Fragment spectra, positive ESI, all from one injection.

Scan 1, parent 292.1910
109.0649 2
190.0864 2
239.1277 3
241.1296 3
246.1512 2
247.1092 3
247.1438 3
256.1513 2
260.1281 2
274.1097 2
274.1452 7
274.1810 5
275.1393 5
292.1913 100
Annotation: Ion formula probably C17H26NO3+. Observed at 3.5 min.

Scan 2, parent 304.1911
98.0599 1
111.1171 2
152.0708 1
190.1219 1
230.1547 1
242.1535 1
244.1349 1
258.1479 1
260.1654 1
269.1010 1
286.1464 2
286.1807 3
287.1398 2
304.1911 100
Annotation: Ion formula probably C18H26NO3+. Estimated probability 0.89. Observed at 0.7 min.
Peak formulas, by exact mass: 304.1911 C18H26NO3+ (precursor) | 286.1807 C18H24NO2+ (loss of H2O) | 260.1654 C16H22NO2+ (loss of C2H4O) | 242.1535 C16H20NO+ (loss of C2H6O2) | 230.1547 C15H20NO+ (loss of C3H6O2) | 152.0708 C8H10NO2+ (loss of C10H16O) | 111.1171 C8H15+ (loss of C10H11NO3) | 98.0599 C5H8NO+

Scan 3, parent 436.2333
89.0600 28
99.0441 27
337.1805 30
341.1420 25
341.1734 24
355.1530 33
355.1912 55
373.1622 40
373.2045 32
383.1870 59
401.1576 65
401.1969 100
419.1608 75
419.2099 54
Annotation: Ion C23H34NO7+, likely [M+NH4]+ of C23H30O7; structure open. Estimated probability 0.88. Observed at 6.7 min.
Peak formulas, by exact mass: 401.1969 C23H29O6+ (loss of H2O + NH3) | 355.1912 C22H27O4+ (loss of CH7NO3) | 337.1805 C22H25O3+ (loss of CH9NO4) | 99.0441 C5H7O2+ | 89.0600 C4H9O2+

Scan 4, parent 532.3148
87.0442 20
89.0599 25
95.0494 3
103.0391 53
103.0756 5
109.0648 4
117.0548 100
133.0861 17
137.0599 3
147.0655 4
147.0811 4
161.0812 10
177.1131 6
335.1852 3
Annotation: Low-mass fragments fit 161.0812 C7H13O4+, 133.0861 C6H13O3+, 117.0548 C5H9O3+, 103.0391 C4H7O3+, 89.0599 C4H9O2+, 87.0442 C4H7O2+. Possible markers: 133.0861 (polyethylene glycol unit), 89.0599 (polyethylene glycol unit). No formula scored well. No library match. Observed at 6.1 min.

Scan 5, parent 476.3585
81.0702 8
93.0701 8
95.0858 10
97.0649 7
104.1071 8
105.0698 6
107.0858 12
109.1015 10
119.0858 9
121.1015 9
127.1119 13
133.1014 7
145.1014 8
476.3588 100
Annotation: Ion formula probably C25H50NO7+. This scan alone may not settle the call. Estimated probability 0.69. Observed at 9.8 min.
Candidates for C25H49NO7 [M+H]+, with the chance of each: CCCCCCCCCCCCCCC(=O)OCC(O)COC(OCC[N+](C)(C)C)C(=O)[O-] 0.17 | not listed 0.83
Peak formulas, by exact mass: 476.3588 C25H50NO7+ (precursor) | 145.1014 C11H13+ | 133.1014 C10H13+ | 127.1119 C8H15O+ | 121.1015 C9H13+ | 119.0858 C9H11+ | 109.1015 C8H13+ | 107.0858 C8H11+ | 105.0698 C8H9+ | 104.1071 C5H14NO+ | 97.0649 C6H9O+ | 95.0858 C7H11+ | 93.0701 C7H9+ | 81.0702 C6H9+

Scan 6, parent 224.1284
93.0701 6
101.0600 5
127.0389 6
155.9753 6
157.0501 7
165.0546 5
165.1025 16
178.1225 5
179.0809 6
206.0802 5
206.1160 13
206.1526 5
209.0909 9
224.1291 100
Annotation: Ion formula probably C12H18NO3+. Observed at 1.4 min.

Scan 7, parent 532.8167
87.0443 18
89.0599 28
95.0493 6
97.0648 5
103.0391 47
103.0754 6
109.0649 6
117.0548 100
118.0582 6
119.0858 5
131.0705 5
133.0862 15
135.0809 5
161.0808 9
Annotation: Low-mass fragments fit 161.0808 C7H13O4+, 133.0862 C6H13O3+, 119.0858 C9H11+, 117.0548 C5H9O3+, 109.0649 C7H9O+, 103.0754 C5H11O2+, 103.0391 C4H7O3+, 95.0493 C6H7O+, 89.0599 C4H9O2+, 87.0443 C4H7O2+. Possible markers: 89.0599 (polyethylene glycol unit). No formula scored well. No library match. Observed at 6.1 min.

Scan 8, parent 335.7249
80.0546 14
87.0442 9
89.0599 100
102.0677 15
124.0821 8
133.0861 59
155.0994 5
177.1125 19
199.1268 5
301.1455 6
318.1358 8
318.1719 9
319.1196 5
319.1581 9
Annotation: Low-mass fragments fit 133.0861 C6H13O3+, 89.0599 C4H9O2+, 87.0442 C4H7O2+. Possible markers: 133.0861 (polyethylene glycol unit), 89.0599 (polyethylene glycol unit). No formula scored well. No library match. Observed at 4.6 min.

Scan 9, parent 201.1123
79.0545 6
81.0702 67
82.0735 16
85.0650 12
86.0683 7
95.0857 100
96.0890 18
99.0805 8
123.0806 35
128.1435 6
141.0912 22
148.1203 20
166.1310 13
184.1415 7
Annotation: Ion C10H17O4+, likely [M+H]+ of C10H16O4; structure open. Estimated probability 0.81. Observed at 7.5 min.
Peak formulas, by exact mass: 141.0912 C8H13O2+ (loss of C2H4O2) | 123.0806 C8H11O+ (loss of C2H6O3) | 99.0805 C6H11O+ (loss of C4H6O3) | 95.0857 C7H11+ (loss of C3H6O4) | 85.0650 C5H9O+ (loss of C5H8O3) | 81.0702 C6H9+ (loss of C4H8O4) | 79.0545 C6H7+ (loss of C4H10O4)

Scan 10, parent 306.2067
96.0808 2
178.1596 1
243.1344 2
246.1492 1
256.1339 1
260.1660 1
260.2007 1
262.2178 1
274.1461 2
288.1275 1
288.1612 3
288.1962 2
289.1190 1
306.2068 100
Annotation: Composition C18H28NO3+; not identified further. Observed at 0.7 min.

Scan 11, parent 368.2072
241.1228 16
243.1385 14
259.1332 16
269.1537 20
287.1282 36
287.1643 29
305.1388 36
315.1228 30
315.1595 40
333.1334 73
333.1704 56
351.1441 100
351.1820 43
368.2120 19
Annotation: Ion C19H30NO6+, likely [M+NH4]+ of C19H26O6; structure open. Estimated probability 0.96. Observed at 5.0 min.
Peak formulas, by exact mass: 333.1704 C19H25O5+ (loss of H2O + NH3) | 315.1595 C19H23O4+ (loss of 2 H2O + NH3) | 305.1388 C17H21O5+ (loss of C2H9NO) | 287.1643 C18H23O3+ (loss of CH7NO3) | 287.1282 C17H19O4+ (loss of C2H11NO2) | 269.1537 C18H21O2+ (loss of CH9NO4) | 259.1332 C16H19O3+ (loss of C3H11NO3) | 243.1385 C16H19O2+ (loss of C3H11NO4) | 241.1228 C16H17O2+ (loss of C3H13NO4)

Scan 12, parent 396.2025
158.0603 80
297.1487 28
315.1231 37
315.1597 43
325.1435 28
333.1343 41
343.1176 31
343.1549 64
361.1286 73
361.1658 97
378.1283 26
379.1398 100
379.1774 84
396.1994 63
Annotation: Neutral losses: H2O + NH3 to 361.1658. No formula scored well. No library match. Observed at 4.3 min.

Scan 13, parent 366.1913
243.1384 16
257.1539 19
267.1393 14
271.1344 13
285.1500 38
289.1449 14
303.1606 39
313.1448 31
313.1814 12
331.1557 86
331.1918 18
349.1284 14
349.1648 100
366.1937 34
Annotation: Ion C19H28NO6+, likely [M+NH4]+ of C19H24O6; structure open. Observed at 6.0 min.

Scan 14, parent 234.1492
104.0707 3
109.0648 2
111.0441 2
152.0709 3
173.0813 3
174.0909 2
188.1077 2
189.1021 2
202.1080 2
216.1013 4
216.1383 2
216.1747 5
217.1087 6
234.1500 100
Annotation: Ion formula probably C14H20NO2+. Estimated probability 0.81. Observed at 3.0 min.
Peak formulas, by exact mass: 234.1500 C14H20NO2+ (precursor) | 216.1383 C14H18NO+ (loss of H2O) | 188.1077 C12H14NO+ (loss of C2H6O) | 174.0909 C11H12NO+ (loss of C3H8O) | 152.0709 C8H10NO2+ (loss of C6H10) | 111.0441 C6H7O2+ (loss of C8H13N) | 109.0648 C7H9O+ (loss of C7H11NO) | 104.0707 C4H10NO2+ (loss of C10H10)

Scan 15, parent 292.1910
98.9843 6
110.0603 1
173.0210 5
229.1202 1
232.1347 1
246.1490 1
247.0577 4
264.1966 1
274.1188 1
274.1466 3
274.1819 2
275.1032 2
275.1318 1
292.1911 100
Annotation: Ion formula probably C17H26NO3+. Observed at 0.8 min.

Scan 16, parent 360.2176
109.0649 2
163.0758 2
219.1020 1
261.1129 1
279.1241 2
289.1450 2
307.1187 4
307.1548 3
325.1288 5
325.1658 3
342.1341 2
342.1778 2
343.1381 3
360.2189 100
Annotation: Low-mass fragments fit 109.0649 C7H9O+. No formula scored well. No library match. Observed at 4.0 min.

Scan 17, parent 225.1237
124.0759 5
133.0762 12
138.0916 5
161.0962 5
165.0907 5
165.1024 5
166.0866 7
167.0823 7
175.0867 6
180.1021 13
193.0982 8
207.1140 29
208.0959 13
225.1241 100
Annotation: Ion C11H17N2O3+, likely [M+H]+ of C11H16N2O3; structure open. Estimated probability 0.74. Observed at 1.8 min.
Peak formulas, by exact mass: 225.1241 C11H17N2O3+ (precursor) | 207.1140 C11H15N2O2+ (loss of H2O) | 193.0982 C10H13N2O2+ (loss of CH4O) | 180.1021 C10H14NO2+ (loss of CH3NO) | 175.0867 C10H11N2O+ (loss of CH6O2) | 167.0823 C8H11N2O2+ (loss of C3H6O) | 166.0866 C9H12NO2+ (loss of C2H5NO) | 165.1024 C9H13N2O+ (loss of C2H4O2) | 165.0907 C10H13O2+ (loss of CH4N2O) | 138.0916 C8H12NO+ (loss of C3H5NO2) | 133.0762 C8H9N2+ (loss of C3H8O3) | 124.0759 C7H10NO+ (loss of C4H7NO2)

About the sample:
Source given for the study: Ocean Environmental Samples
MS platform: Q Exactive
This injection: method: Q Exactive
Study: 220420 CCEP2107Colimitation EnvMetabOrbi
Keywords: Ocean
